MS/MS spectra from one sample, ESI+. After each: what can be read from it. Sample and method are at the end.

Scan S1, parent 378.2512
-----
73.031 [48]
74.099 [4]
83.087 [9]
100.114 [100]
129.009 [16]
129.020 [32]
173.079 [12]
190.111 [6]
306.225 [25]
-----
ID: Small ions: 100.114 C6H14N+, 83.087 C6H11+. No formula scored well. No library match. Retention 12.0 min.

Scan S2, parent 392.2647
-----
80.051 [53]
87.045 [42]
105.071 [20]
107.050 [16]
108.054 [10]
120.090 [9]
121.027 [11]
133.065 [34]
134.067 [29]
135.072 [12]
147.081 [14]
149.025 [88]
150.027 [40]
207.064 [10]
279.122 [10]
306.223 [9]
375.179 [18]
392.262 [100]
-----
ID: Small ions: 105.071 C8H9+, 87.045 C4H7O2+. No formula scored well. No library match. Retention 11.9 min.

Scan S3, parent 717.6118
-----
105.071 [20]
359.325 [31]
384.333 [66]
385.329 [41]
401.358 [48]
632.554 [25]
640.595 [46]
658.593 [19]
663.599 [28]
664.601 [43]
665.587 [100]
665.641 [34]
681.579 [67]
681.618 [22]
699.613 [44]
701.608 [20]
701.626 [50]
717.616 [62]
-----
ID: Small ions: 105.071 C8H9+. No formula scored well. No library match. Retention 11.9 min.

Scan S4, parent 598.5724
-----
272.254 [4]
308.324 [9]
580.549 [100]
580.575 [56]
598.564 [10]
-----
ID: Best ion formula, uncertain: C37H76NO4+. This scan alone may not settle the call. Retention 12.0 min.

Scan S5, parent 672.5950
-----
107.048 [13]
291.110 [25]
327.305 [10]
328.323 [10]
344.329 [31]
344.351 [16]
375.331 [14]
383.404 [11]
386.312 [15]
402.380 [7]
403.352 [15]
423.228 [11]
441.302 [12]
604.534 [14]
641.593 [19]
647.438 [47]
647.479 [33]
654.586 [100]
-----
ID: Best ion formula, uncertain: C43H78NO4+. This scan alone may not settle the call. Retention 12.0 min.

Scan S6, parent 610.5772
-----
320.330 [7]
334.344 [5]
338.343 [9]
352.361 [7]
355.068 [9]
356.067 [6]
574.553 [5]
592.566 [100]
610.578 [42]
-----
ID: Ion C38H76NO4+, likely [M+H]+ of C38H75NO4; structure open. Retention 11.9 min.
Peak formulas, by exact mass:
320.330 C22H42N+
334.344 C23H44N+
338.343 C22H44NO+
352.361 C23H46NO+
574.553 C38H72NO2+ loss of 2 H2O
592.566 C38H74NO3+ loss of H2O
610.578 C38H76NO4+ (precursor)

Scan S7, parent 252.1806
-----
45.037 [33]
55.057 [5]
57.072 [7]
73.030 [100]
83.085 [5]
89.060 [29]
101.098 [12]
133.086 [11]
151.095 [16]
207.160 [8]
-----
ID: [M+NH4]+ of C11H22O5; a weak lead is 2-[2-(2-butoxyethoxy)ethoxy]ethyl formate, CCCCOCCOCCOCCOC=O or something close to it. Likely class: Carboxylic acids and derivatives. Retention 11.9 min.
Peak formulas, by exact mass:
73.030 C3H5O2+
83.085 C6H11+
89.060 C4H9O2+
101.098 C6H13O+
133.086 C6H13O3+
151.095 C6H15O4+
207.160 C10H23O4+ loss of CH3NO
Candidates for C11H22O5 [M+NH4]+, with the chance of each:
42% 2-[2-(2-butoxyethoxy)ethoxy]ethyl formate, CCCCOCCOCCOCCOC=O
58% other

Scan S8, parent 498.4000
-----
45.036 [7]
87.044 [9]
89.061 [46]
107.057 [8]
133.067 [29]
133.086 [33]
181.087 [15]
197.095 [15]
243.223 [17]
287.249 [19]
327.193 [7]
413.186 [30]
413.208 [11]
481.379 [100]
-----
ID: Small ions: 89.061 C4H9O2+, 87.044 C4H7O2+. Commonly read as 89.061 (polyethylene glycol unit), though other structures fit. No formula scored well. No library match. Retention 12.1 min.

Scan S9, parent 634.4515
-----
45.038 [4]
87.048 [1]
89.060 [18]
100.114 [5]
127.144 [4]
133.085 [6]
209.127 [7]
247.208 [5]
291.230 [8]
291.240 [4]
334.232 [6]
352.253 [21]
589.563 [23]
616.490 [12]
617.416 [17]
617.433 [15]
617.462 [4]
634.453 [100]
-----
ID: Best ion formula, uncertain: C33H64NO10+. Retention 11.9 min.

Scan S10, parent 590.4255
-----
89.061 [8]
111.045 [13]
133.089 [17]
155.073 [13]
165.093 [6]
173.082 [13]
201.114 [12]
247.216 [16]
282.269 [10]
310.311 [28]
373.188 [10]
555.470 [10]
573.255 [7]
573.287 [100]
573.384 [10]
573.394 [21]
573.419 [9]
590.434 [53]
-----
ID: Small ions: 111.045 C6H7O2+, 89.061 C4H9O2+. No formula scored well. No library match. Retention 12.1 min.

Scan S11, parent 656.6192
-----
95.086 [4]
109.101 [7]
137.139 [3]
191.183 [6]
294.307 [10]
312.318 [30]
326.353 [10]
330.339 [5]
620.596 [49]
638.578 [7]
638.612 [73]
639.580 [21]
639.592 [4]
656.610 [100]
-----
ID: Mass differences fit H2O to 638.612, 2 H2O to 620.596. Small ions: 109.101 C8H13+, 95.086 C7H11+. No formula scored well. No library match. Retention 11.9 min.

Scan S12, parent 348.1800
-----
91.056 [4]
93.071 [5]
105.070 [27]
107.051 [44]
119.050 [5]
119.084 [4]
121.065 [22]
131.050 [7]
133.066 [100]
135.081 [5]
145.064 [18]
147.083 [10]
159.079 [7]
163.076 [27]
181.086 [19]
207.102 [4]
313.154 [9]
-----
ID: Ion C19H26NO5+, likely [M+NH4]+ of C19H22O5; structure open. Retention 11.9 min.
Peak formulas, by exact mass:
91.056 C7H7+
93.071 C7H9+
105.070 C8H9+
107.051 C7H7O+
119.050 C8H7O+
119.084 C9H11+
121.065 C8H9O+
131.050 C9H7O+
133.066 C9H9O+
135.081 C9H11O+
145.064 C10H9O+
163.076 C10H11O2+
181.086 C10H13O3+
207.102 C12H15O3+
Candidates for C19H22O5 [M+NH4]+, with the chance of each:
18% OCC(O)COc1ccc(Cc2ccc(OCC3CO3)cc2)cc1
6% OCC(O)COc1ccccc1Cc1ccccc1OCC1CO1
5% OCC(O)COc1ccccc1Cc1ccc(OCC2CO2)cc1
71% other

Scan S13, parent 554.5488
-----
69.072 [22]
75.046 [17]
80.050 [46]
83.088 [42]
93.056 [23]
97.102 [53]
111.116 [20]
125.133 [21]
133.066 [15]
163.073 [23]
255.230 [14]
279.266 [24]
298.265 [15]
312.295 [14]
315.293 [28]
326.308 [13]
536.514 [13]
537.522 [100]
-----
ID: Best ion formula, uncertain: C35H72NO3+. Retention 12.0 min.
Peak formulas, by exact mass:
93.056 C3H9O3+
97.102 C7H13+
111.116 C8H15+
125.133 C9H17+
255.230 C16H31O2+
279.266 C19H35O+
315.293 C19H39O3+
326.308 C20H40NO2+
537.522 C35H69O3+ loss of NH3

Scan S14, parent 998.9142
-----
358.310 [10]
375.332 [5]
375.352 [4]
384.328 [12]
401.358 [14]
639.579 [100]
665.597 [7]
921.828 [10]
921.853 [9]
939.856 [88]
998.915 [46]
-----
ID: Best ion formula, uncertain: C64H120NO6+. This scan alone may not settle the call. Retention 12.1 min.
Peak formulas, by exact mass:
358.310 C24H40NO+
384.328 C26H42NO+
921.828 C61H109O5+ loss of C3H11NO
998.915 C64H120NO6+ (precursor)

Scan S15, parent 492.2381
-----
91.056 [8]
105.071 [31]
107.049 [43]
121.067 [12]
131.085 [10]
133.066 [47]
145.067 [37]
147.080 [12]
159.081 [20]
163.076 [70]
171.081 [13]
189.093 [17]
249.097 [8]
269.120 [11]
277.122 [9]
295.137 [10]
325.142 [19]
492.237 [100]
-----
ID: Ion C29H34NO6+, likely [M+NH4]+ of C29H30O6; structure open. Retention 11.9 min.
Peak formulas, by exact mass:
91.056 C7H7+
105.071 C8H9+
107.049 C7H7O+
131.085 C10H11+
133.066 C9H9O+
145.067 C10H9O+
147.080 C10H11O+
159.081 C11H11O+
163.076 C10H11O2+
171.081 C12H11O+
189.093 C12H13O2+
277.122 C19H17O2+
325.142 C20H21O4+
492.237 C29H34NO6+ (precursor)
Candidates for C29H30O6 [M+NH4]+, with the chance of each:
9% c1ccc(OCC2CO2)c(Cc2cccc(Cc3ccccc3OCC3CO3)c2OCC2CO2)c1
6% CC(c1ccc(OCC2CO2)cc1)(c1ccc(OCC2CO2)cc1)c1ccc(OCC2CO2)cc1
4% c1cc(OCC2CO2)ccc1Cc1ccc(Cc2ccc(OCC3CO3)cc2)c(OCC2CO2)c1
81% other

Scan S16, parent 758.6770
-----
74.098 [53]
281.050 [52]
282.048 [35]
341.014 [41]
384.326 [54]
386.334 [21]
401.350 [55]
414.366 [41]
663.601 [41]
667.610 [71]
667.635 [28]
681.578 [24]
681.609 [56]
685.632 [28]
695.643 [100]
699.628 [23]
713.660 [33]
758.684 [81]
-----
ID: Mass differences fit CH3NO to 713.660, C3H9NO2 to 667.610. No formula scored well. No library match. Retention 12.1 min.

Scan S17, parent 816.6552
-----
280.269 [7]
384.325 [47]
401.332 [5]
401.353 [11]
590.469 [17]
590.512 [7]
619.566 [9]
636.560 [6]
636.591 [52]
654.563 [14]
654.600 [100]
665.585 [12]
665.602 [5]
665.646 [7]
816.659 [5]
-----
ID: Ion C46H90NO10+, likely [M+H]+ of C46H89NO10; structure open. Likely class: Sphingolipids. Retention 12.0 min.
Peak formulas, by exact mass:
384.325 C26H42NO+
590.469 C32H64NO8+
619.566 C40H75O4+
636.560 C39H74NO5+
636.591 C40H78NO4+
654.563 C39H76NO6+
654.600 C40H80NO5+
665.585 C45H77O3+
665.646 C43H85O4+
816.659 C46H90NO10+ (precursor)

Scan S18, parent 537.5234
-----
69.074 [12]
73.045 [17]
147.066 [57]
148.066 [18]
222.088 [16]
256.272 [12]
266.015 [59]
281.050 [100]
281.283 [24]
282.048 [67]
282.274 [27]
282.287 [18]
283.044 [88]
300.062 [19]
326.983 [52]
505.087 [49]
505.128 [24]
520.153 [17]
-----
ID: Best ion formula, uncertain: C35H69O3+. This ion alone may not settle the call. Some main peaks are unassigned, so the spectrum may be mixed. Retention 12.0 min.

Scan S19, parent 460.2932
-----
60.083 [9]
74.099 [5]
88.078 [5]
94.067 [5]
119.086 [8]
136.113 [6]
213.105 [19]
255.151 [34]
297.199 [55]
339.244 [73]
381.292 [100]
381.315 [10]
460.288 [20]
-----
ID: Small ions: 136.113 C9H14N+, 119.086 C9H11+. No formula scored well. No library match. Retention 11.9 min.

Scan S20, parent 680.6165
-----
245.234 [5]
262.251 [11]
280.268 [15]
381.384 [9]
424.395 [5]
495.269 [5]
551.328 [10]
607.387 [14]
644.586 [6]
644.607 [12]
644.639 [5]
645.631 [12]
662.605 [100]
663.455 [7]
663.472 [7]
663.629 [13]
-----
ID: Probably Cer 42:2;O4, C42H81NO5, as [M+H]+. Retention 12.1 min.
Peak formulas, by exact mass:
262.251 C18H32N+
662.605 C42H80NO4+ loss of H2O

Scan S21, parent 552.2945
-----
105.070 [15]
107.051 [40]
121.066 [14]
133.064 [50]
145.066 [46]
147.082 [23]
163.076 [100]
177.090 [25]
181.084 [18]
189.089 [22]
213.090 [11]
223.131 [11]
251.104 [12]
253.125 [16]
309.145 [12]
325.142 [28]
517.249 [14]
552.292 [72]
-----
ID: Best ion formula, uncertain: C32H42NO7+. Retention 11.9 min.
Peak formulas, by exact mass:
105.070 C8H9+
121.066 C8H9O+
133.064 C9H9O+
145.066 C10H9O+
147.082 C10H11O+
163.076 C10H11O2+
177.090 C11H13O2+
213.090 C14H13O2+
223.131 C13H19O3+
253.125 C17H17O2+
325.142 C20H21O4+
552.292 C32H42NO7+ (precursor)

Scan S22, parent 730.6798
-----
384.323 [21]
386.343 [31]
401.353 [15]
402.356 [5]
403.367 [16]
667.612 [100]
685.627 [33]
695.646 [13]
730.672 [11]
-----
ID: Mass differences fit H2O + NH3 to 695.646, C2H7N to 685.627. No formula scored well. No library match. Retention 11.9 min.

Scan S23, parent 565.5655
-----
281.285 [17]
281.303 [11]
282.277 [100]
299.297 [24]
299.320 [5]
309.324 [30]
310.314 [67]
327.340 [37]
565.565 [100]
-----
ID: [M+H]+ of C36H72N2O2; probably N-[2-(hexadecanoylamino)ethyl]octadecanamide, CCCCCCCCCCCCCCCCCC(=O)NCCNC(=O)CCCCCCCCCCCCCCC or a near isomer. Retention 12.1 min.
Peak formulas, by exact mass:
281.285 C19H37O+
282.277 C18H36NO+
299.297 C19H39O2+
309.324 C20H41N2+
310.314 C20H40NO+
327.340 C20H43N2O+
565.565 C36H73N2O2+ (precursor)
Candidates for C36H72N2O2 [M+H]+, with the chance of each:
70% N-[2-(hexadecanoylamino)ethyl]octadecanamide, CCCCCCCCCCCCCCCCCC(=O)NCCNC(=O)CCCCCCCCCCCCCCC
30% other

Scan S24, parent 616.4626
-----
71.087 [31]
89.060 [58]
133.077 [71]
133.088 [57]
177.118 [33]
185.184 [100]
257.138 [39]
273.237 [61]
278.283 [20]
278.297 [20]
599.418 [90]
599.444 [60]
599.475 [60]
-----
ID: Best ion formula, uncertain: C30H66NO11+. Retention 11.9 min.

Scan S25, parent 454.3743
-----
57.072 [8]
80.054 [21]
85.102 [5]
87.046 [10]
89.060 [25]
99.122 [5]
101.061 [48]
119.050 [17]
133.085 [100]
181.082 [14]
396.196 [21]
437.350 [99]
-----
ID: Ion C23H52NO7+, likely [M+NH4]+ of C23H48O7; structure open. Likely class: Organooxygen compounds. This scan alone may not settle the call. Retention 12.0 min.
Peak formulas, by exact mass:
85.102 C6H13+
89.060 C4H9O2+
101.061 C5H9O2+
119.050 C8H7O+
133.085 C6H13O3+
437.350 C23H49O7+ loss of NH3
Candidates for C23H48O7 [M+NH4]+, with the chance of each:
35% CCCCCCCCCCCOCCOCCOCCOCCOCCOCCO
3% CCCCCCCCCC(C)OCCOCCOCCOCCOCCOCCO (in silico)
62% other

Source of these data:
Source given for the study: unidentified soil organisms
Mass spectrometer: TripleTOF 5600
Sample: method: positive mode, TripleTOF 5600; material: soil
Dataset: Nitrogen deposition soil samples
Accession: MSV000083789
